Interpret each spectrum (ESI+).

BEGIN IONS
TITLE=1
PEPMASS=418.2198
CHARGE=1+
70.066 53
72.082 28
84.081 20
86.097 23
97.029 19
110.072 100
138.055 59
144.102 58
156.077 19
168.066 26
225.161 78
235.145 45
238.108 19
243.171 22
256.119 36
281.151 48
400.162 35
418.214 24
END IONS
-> Tentative composition C18H32N3O8+. Retention time: 5.4 min.

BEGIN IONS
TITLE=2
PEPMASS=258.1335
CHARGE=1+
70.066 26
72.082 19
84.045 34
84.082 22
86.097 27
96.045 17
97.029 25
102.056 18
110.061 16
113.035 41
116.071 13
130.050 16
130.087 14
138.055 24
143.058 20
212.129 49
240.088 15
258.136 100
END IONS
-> Ion C12H20NO5+, likely [M+H]+ of C12H19NO5; structure open. Retention time: 5.4 min.
Chance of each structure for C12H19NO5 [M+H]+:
- 2-(cyclohexanecarbonylamino)pentanedioic acid, O=C(O)CCC(NC(=O)C1CCCCC1)C(=O)O 0.15
- 2-[[(E)-hept-2-enoyl]amino]pentanedioic acid, CCCCC=CC(=O)NC(CCC(=O)O)C(=O)O 0.10
- something else 0.75

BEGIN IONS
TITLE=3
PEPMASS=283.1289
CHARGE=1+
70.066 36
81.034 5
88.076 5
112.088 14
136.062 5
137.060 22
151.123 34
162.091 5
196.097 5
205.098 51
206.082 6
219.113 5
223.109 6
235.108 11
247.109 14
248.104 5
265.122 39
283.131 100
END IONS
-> Ion C13H19N2O5+, likely [M+H]+ of C13H18N2O5; structure open. Retention time: 5.3 min.

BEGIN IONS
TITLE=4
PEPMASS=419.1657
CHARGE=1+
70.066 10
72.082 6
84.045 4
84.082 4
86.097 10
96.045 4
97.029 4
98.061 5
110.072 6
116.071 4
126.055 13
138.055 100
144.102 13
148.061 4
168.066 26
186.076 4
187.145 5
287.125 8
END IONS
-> Tentative composition C17H27N2O10+. Another ion of the same compound would help confirm this. Retention time: 5.3 min.

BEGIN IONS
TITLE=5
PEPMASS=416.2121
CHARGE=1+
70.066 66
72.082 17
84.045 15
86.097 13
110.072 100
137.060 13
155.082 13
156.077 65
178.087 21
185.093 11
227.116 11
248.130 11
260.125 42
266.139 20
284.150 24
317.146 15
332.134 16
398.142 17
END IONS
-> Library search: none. No confident formula. Small ions: 156.077 C6H10N3O2+, 110.072 C5H8N3+, 70.066 C4H8N+. Retention time: 5.4 min.

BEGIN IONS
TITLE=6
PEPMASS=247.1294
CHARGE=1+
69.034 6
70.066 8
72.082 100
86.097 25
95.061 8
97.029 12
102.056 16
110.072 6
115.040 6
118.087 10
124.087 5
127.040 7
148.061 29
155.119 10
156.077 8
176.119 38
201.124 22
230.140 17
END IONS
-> Fragments: 148.061 C5H10NO4+, 72.082 C4H10N+. Ion C10H19N2O5+, likely [M+H]+ of C10H18N2O5; structure open. Likely class: Carboxylic acids and derivatives. Retention time: 5.3 min.
Chance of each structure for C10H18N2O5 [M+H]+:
- Val-Glu, CC(C)C(N)C(=O)NC(CCC(=O)O)C(=O)O 0.11
- gamma-glutamylvaline, CC(C)C(NC(=O)CCC(N)C(=O)O)C(=O)O 0.04
- something else 0.85

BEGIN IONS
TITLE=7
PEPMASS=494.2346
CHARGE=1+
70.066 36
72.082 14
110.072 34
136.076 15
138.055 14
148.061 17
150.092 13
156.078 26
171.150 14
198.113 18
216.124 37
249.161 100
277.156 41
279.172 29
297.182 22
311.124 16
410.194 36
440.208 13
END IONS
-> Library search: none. No confident formula. Small ions: 156.078 C6H10N3O2+, 110.072 C5H8N3+, 70.066 C4H8N+. Retention time: 5.3 min.

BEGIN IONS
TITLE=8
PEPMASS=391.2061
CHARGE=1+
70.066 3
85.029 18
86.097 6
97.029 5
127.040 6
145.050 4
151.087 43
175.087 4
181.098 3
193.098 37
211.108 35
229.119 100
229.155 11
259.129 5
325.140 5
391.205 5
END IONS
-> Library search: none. Candidate ion formulas, none certain: C17H31N2O8+ (score 0.08, explains 95%). Losses from the precursor: C6H10O5 to 229.155. Small ions: 151.087 C8H11N2O+, 127.040 C6H7O3+, 85.029 C4H5O2+. Retention time: 5.3 min.

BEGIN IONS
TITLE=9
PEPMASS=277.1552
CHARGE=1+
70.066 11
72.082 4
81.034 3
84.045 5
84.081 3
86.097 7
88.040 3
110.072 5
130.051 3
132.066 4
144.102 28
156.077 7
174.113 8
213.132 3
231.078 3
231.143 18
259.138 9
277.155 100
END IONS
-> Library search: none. No confident formula. Small ions: 144.102 C7H14NO2+, 86.097 C5H12N+, 70.066 C4H8N+. Retention time: 5.4 min.

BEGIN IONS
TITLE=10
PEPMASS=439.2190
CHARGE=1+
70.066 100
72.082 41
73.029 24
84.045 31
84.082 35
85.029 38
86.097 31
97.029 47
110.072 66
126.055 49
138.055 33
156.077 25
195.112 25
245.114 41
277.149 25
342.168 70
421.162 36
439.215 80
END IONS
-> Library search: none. Candidate ion formulas, none certain: C20H31N4O7+ (score 0.11, explains 83%). Small ions: 126.055 C6H8NO2+, 110.072 C5H8N3+, 70.066 C4H8N+. Retention time: 5.4 min.

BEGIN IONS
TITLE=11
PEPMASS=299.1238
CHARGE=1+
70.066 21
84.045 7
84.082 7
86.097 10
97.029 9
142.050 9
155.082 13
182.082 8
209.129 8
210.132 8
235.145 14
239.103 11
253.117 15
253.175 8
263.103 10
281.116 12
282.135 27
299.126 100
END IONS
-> The ion is C13H19N2O6+. Another ion of the same compound would help confirm this. Retention time: 5.3 min.

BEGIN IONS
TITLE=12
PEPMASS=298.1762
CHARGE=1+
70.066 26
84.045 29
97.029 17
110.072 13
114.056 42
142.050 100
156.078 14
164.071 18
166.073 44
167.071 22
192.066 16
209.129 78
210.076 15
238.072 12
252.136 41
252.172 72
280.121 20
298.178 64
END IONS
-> Tentative composition C14H24N3O4+. Retention time: 5.3 min.

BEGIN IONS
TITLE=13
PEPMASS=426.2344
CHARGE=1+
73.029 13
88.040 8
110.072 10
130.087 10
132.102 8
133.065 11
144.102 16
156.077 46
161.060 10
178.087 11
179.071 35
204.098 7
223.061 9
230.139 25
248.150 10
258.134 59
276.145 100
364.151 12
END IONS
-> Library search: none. Candidate ion formulas, none certain: C19H32N5O6+ (score 0.31, explains 92%). Small ions: 156.077 C6H10N3O2+, 144.102 C7H14NO2+, 73.029 C3H5O2+. Retention time: 5.3 min.

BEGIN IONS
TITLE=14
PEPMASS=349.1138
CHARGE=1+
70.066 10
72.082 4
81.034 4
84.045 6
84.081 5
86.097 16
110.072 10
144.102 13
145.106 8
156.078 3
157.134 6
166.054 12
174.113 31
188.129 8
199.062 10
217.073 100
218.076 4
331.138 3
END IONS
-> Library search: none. Candidate ion formulas, none certain: C15H17N4O6+ (score 0.41, explains 79%). Losses from the precursor: C5H8O4 to 217.073. Small ions: 174.113 C8H16NO3+, 144.102 C7H14NO2+, 86.097 C5H12N+. Retention time: 5.3 min.

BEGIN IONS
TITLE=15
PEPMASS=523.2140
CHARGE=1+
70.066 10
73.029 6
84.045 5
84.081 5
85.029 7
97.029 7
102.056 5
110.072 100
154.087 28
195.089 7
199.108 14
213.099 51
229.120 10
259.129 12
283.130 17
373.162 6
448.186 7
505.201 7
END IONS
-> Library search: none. Candidate ion formulas, none certain: C22H31N6O9+ (score 0.11, explains 92%). Losses from the precursor: C12H20O10 to 199.108. Small ions: 154.087 C8H12NO2+, 110.072 C5H8N3+, 97.029 C5H5O2+. Retention time: 5.3 min.

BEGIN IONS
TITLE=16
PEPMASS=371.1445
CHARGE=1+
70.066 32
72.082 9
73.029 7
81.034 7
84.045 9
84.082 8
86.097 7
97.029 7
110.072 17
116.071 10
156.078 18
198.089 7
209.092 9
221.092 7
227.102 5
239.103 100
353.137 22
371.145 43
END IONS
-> Tentative composition C16H23N2O8+. Another ion of the same compound would help confirm this. Retention time: 5.3 min.

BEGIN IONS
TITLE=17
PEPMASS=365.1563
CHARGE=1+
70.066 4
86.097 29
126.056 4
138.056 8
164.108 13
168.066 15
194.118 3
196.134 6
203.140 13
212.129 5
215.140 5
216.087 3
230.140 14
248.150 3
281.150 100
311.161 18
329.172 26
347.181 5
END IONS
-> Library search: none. No confident formula. Small ions: 168.066 C8H10NO3+, 164.108 C10H14NO+, 86.097 C5H12N+. Retention time: 5.3 min.

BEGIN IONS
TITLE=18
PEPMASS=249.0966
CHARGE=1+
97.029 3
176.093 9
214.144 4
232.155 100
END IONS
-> The ion is C10H17O7+. Another ion of the same compound would help confirm this. Much of the strong signal is not assigned to this ion. Retention time: 5.3 min.

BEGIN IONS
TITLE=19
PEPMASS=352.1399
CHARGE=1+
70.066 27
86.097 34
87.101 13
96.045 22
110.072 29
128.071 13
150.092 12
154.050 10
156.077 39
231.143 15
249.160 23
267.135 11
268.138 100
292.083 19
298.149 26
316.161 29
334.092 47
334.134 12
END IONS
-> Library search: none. No confident formula. Small ions: 156.077 C6H10N3O2+, 110.072 C5H8N3+, 86.097 C5H12N+. Retention time: 5.3 min.

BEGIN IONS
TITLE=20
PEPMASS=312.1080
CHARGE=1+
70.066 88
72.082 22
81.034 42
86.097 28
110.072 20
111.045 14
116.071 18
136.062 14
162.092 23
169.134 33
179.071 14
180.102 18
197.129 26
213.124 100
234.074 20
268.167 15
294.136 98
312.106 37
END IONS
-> Tentative composition C14H18NO7+. Another ion of the same compound would help confirm this. Retention time: 5.4 min.

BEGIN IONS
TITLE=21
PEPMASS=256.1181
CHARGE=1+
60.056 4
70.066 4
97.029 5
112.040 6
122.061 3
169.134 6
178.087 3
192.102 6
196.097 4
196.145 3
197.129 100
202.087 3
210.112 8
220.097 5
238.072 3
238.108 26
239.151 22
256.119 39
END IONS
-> Tentative composition C12H18NO5+. Retention time: 5.3 min.

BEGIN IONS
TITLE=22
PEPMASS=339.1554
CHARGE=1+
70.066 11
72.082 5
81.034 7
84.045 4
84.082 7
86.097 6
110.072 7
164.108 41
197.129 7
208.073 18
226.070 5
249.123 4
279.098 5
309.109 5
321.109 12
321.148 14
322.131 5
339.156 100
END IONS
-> Tentative composition C16H23N2O6+. A better scan would help confirm this. Retention time: 5.4 min.

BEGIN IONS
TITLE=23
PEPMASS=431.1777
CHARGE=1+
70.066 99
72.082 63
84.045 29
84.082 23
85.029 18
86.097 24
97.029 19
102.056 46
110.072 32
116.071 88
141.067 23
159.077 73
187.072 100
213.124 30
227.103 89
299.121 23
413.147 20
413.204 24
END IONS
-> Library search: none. No confident formula. Small ions: 159.077 C6H11N2O3+, 116.071 C5H10NO2+, 70.066 C4H8N+. Retention time: 5.4 min.

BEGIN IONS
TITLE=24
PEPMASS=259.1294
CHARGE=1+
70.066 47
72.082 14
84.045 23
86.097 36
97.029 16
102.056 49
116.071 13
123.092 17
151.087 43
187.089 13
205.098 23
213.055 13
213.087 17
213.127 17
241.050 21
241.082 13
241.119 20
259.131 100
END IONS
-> Tentative composition C11H19N2O5+. Retention time: 5.3 min.

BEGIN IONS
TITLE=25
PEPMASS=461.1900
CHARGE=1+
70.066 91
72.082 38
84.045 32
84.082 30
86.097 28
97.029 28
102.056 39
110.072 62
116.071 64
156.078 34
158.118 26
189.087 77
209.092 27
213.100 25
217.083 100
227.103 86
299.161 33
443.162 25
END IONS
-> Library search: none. No confident formula. Small ions: 116.071 C5H10NO2+, 110.072 C5H8N3+, 70.066 C4H8N+. Retention time: 5.4 min.

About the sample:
Source given for the study: cereal vinegar sediment (food)
Instrument: Q Exactive HF-X
Extract: 80% methanol
Material: cereal vinegar sediment
Method: positive mode, HSS T3, Q Exactive HF-X
Project: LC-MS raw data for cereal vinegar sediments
